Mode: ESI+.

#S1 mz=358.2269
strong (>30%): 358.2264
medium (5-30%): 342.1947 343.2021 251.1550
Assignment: Best ion formula, uncertain: C24H28N3+. Estimated probability 0.85. It comes off at 6.7 min.
Chance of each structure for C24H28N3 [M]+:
  30% CNc1ccc(C(=C2C=CC(=[N+](C)C)C=C2)c2ccc(N(C)C)cc2)cc1
  70% not listed
Assigned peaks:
  358.2264: C24H28N3+ (precursor)
  342.1947: C23H24N3+ loss of CH4
  251.1550: C17H19N2+

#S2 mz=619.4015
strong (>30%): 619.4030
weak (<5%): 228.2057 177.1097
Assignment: [M+Na]+ of C30H60O11; a weak lead is CCCCCCCCCCCC(=O)OCCOCCOCCOCCOCCOCCOCCOCCOCCO or something close to it. This scan alone may not settle the call. Estimated probability 0.60. It comes off at 8.2 min.
Chance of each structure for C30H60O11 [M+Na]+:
  60% CCCCCCCCCCCC(=O)OCCOCCOCCOCCOCCOCCOCCOCCOCCO
  40% not listed

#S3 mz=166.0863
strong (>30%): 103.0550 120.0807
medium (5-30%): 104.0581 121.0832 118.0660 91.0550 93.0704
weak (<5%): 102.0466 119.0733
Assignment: [M+H]+ of C9H11NO2; best candidate, uncertain: Phenylalanine, NC(Cc1ccccc1)C(=O)O. Estimated probability 0.67. It comes off at 0.9 min.
Chance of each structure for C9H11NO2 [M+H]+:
  67% Phenylalanine, NC(Cc1ccccc1)C(=O)O
  33% not listed
Assigned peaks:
  120.0807: C8H10N+ loss of CH2O2
  118.0660: C8H8N+ loss of CH4O2
  103.0550: C8H7+ loss of CH5NO2
  93.0704: C7H9+ loss of C2H3NO2
  91.0550: C7H7+ loss of C2H5NO2

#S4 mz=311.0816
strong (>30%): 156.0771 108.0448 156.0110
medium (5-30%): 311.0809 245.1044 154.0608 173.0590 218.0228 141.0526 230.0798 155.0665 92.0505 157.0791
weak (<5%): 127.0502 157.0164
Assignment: Likely Sulfadimethoxine, COc1cc(NS(=O)(=O)c2ccc(N)cc2)nc(OC)n1 (C12H14N4O4S, [M+H]+). Estimated probability 0.79. It comes off at 4.7 min.
Chance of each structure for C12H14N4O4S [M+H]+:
  79% Sulfadimethoxine, COc1cc(NS(=O)(=O)c2ccc(N)cc2)nc(OC)n1
  9% sulphamoprine, COc1cc(OC)nc(NS(=O)(=O)c2ccc(N)cc2)n1
  5% Sulfadoxine, COc1ncnc(NS(=O)(=O)c2ccc(N)cc2)c1OC
  7% not listed
Assigned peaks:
  311.0809: C12H15N4O4S+ (precursor)
  245.1044: C12H13N4O2+ loss of H2O2S
  218.0228: C6H8N3O4S+ from *S(=O)(=O)Nc1cc(OC)nc(OC)n1
  156.0771: C6H10N3O2+ from *Nc1cc(OC)nc(OC)n1
  156.0110: C6H6NO2S+ from *S(=O)(=O)c1ccc(N)cc1
  154.0608: C6H8N3O2+ from *Nc1cc(OC)nc(OC)n1
  127.0502: C5H7N2O2+
  108.0448: C6H6NO+
  92.0505: C6H6N+ from *c1ccc(N)cc1

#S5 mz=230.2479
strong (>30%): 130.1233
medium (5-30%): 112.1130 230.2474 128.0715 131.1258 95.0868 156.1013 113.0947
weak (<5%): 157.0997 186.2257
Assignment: C14H32NO+; most likely C14H31NO as [M+H]+. No structure assigned. Estimated probability 0.88. It comes off at 5.6 min.
Assigned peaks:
  230.2474: C14H32NO+ (precursor)
  130.1233: C7H16NO+
  113.0947: C7H13O+
  112.1130: C7H14N+
  95.0868: C7H11+

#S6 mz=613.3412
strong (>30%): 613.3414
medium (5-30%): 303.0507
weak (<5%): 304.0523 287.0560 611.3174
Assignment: Composition C26H54NaO14+; not identified further. This ion alone may not settle the call. It comes off at 4.0 min.

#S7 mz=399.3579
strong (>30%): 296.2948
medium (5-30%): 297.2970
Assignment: Likely pendecamaine, CCCCCCCCCCCCCCCC(=O)NCCC[N+](C)(C)CC(=O)[O-] or a close isomer (C23H46N2O3, [M+H]+). Estimated probability 0.80. It comes off at 7.7 min.
Chance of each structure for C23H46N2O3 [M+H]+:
  80% pendecamaine, CCCCCCCCCCCCCCCC(=O)NCCC[N+](C)(C)CC(=O)[O-]
  20% not listed
Assigned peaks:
  296.2948: C19H38NO+

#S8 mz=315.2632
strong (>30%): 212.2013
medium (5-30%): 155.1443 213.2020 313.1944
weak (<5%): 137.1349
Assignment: [M+H]+ of C17H34N2O3; best candidate, uncertain: 2-[3-(decanoylamino)propyl-dimethylazaniumyl]acetate, CCCCCCCCCC(=O)NCCC[N+](C)(C)CC(=O)[O-]. Estimated probability 0.54. It comes off at 5.4 min.
Chance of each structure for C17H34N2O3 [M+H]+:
  54% 2-[3-(decanoylamino)propyl-dimethylazaniumyl]acetate, CCCCCCCCCC(=O)NCCC[N+](C)(C)CC(=O)[O-]
  46% not listed
Assigned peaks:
  212.2013: C13H26NO+
  155.1443: C10H19O+

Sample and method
Organism listed for the study: Homo sapiens
MS platform: maXis
Health: asthma
Material: child mattress dust
Project: Mattress Dust
